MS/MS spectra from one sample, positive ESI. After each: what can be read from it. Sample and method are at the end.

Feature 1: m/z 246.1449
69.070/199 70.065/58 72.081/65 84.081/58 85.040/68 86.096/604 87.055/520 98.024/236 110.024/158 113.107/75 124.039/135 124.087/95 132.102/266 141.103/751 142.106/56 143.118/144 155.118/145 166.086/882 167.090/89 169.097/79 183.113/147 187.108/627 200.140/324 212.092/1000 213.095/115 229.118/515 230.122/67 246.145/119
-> Likely formula C10H19N3O4 ([M+H]+, ion C10H20N3O4+). Likely class: Carboxylic acids and derivatives. Estimated probability 0.98. RT = 32 s.
Fragment ions: 246.145 = C10H20N3O4+ precursor; 229.118 = C10H17N2O4+; 200.140 = C9H18N3O2+; 187.108 = C8H15N2O3+; 183.113 = C9H15N2O2+; 169.097 = C8H13N2O2+; 166.086 = C9H12NO2+; 155.118 = C8H15N2O+; 143.118 = C7H15N2O+; 141.103 = C7H13N2O+; 132.102 = C6H14NO2+; 124.087 = C6H10N3+; 124.039 = C6H6NO2+; 113.107 = C6H13N2+; 110.024 = C5H4NO2+; 98.024 = C4H4NO2+; 87.055 = C3H7N2O+; 86.096 = C5H12N+; 85.040 = C3H5N2O+; 84.081 = C5H10N+; 72.081 = C4H10N+; 70.065 = C4H8N+; 69.070 = C5H9+
Ranked candidates for C10H19N3O4 [M+H]+: Asparaginyl-Isoleucine, CCC(C)C(NC(=O)C(N)CC(N)=O)C(=O)O: 18%; Asn-Leu, CC(C)CC(NC(=O)C(N)CC(N)=O)C(=O)O: 4%; something else: 78%

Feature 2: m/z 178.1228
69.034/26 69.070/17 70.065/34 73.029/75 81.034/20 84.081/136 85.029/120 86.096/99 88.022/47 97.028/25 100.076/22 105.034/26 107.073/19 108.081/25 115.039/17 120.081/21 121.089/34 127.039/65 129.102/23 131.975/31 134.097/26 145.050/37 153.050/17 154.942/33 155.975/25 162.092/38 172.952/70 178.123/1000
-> Precursor loses C6H6 to 100.076. Low-mass fragments fit 134.097 C9H12N+, 120.081 C8H10N+, 108.081 C7H10N+, 100.076 C5H10NO+, 86.096 C5H12N+, 84.081 C5H10N+, 81.034 C5H5O+, 70.065 C4H8N+, 69.070 C5H9+, 69.034 C4H5O+. Commonly read as 120.081 (phenylalanine immonium), 86.096 (leucine or isoleucine immonium), 84.081 (lysine or pipecolate immonium), though other structures fit. No confident formula. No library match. RT = 30 s

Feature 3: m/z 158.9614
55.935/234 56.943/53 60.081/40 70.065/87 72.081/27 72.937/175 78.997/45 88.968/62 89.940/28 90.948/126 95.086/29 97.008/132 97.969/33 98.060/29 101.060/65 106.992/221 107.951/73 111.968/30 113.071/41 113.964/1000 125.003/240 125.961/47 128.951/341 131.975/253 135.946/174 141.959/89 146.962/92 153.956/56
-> Likely inorganic or metal-containing ion. Estimated probability 0.80. RT = 29 s

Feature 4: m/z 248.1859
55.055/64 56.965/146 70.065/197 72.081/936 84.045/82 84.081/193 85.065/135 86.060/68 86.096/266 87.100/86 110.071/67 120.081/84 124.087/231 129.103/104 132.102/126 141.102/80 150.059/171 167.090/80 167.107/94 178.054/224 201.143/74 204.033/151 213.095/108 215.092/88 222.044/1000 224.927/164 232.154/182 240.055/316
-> Tentative composition C12H26NO4+. RT = 31 s

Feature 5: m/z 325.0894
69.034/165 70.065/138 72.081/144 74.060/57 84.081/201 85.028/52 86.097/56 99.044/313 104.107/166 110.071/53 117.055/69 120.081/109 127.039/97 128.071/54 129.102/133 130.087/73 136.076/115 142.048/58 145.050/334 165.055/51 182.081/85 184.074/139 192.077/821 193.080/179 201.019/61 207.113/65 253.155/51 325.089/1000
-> Low-mass fragments fit 145.050 C6H9O4+, 136.076 C8H10NO+, 130.087 C6H12NO2+, 129.102 C6H13N2O+, 128.071 C6H10NO2+, 127.039 C6H7O3+, 120.081 C8H10N+, 117.055 C5H9O3+, 110.071 C5H8N3+, 104.107 C5H14NO+, 99.044 C5H7O2+, 86.097 C5H12N+, 85.028 C4H5O2+, 84.081 C5H10N+, 74.060 C3H8NO+, 72.081 C4H10N+, 70.065 C4H8N+, 69.034 C4H5O+. Commonly read as 104.107 (choline), 84.081 (lysine or pipecolate immonium), 70.065 (proline immonium), though other structures fit. No confident formula. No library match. RT = 29 s

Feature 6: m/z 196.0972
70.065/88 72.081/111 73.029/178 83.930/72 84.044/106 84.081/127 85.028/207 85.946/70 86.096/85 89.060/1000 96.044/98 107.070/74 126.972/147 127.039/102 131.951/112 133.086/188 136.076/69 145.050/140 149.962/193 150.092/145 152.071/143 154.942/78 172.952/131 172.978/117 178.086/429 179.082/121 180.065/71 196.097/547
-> Precursor loses H2O to 178.086, CH2O2 to 150.092. Tentative formulas, best first: C10H14NO3+ (score 0.83, explains 69%). Top candidate: [M+H]+ of C10H13NO3. If C10H14NO3+: fragment formulas: 180.065 C9H10NO3+, 178.086 C10H12NO2+, 152.071 C8H10NO2+, 150.092 C9H12NO+, 136.076 C8H10NO+, 127.039 C6H7O3+, 107.070 C4H11O3+, 96.044 C5H6NO+, 89.060 C4H9O2+, 85.028 C4H5O2+, 84.081 C5H10N+, 84.044 C4H6NO+, 73.029 C3H5O2+, 72.081 C4H10N+, 70.065 C4H8N+. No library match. RT = 31 s

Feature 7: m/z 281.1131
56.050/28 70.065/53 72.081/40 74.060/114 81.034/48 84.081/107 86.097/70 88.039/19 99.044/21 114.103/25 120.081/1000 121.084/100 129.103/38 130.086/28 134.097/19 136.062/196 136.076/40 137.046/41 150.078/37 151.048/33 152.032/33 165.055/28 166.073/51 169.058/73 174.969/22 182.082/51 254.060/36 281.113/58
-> [M+H]+ of C13H16N2O5; a weak lead is H-phe-asp-oh, NC(Cc1ccccc1)C(=O)NC(CC(=O)O)C(=O)O or something close to it. Likely class: Carboxylic acids and derivatives. Estimated probability 0.69. RT = 30 s.
Fragment ions: 281.113 = C13H17N2O5+ precursor; 182.082 = C9H12NO3+; 120.081 = C8H10N+; 86.097 = C5H12N+; 84.081 = C5H10N+; 81.034 = C5H5O+; 74.060 = C3H8NO+; 72.081 = C4H10N+; 70.065 = C4H8N+
Ranked candidates for C13H16N2O5 [M+H]+: H-phe-asp-oh, NC(Cc1ccccc1)C(=O)NC(CC(=O)O)C(=O)O: 69%; something else: 31%

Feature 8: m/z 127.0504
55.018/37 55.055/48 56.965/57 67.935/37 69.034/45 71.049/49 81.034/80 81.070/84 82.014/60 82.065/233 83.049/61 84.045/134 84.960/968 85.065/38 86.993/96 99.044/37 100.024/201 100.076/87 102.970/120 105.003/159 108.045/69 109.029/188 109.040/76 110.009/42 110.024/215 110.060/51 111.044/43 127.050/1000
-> Likely formula C5H6N2O2 ([M+H]+, ion C5H7N2O2+). RT = 32 s
